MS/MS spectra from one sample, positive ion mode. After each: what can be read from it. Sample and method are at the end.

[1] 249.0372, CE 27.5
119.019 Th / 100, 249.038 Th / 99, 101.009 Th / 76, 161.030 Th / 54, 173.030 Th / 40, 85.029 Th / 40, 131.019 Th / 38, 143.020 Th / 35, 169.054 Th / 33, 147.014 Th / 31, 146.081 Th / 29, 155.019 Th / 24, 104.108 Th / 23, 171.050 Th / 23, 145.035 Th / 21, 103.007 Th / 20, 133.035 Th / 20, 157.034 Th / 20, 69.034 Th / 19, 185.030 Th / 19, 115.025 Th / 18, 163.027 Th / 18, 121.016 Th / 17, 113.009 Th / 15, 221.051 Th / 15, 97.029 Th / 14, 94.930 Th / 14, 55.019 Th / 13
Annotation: By mass alone: 97.029 C5H5O2+, 85.029 C4H5O2+.

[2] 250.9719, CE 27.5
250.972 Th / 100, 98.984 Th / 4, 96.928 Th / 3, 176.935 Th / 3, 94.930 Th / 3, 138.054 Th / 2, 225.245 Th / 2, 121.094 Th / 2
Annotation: Likely inorganic or metal-containing ion.

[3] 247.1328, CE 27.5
216.115 Th / 100 [C14H16O2+•], 247.133 Th / 51 [C15H19O3+ precursor], 201.091 Th / 36 [C13H13O2+], 173.096 Th / 33 [C12H13O+], 232.109 Th / 25 [C14H16O3+•], 217.086 Th / 15 [C13H13O3+], 189.091 Th / 8 [C12H13O2+], 217.120 Th / 7, 187.112 Th / 5 [C13H15O+], 69.008 Th / 4, 202.099 Th / 4, 145.101 Th / 4, 171.081 Th / 4, 158.072 Th / 3, 172.088 Th / 2, 185.060 Th / 2
Annotation: Ion C15H19O3+, likely [M+H]+ of C15H18O3; structure open. Class: Naphthalenes.

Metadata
Study organism: Schisandra chinensis
MS platform: Q Exactive
Data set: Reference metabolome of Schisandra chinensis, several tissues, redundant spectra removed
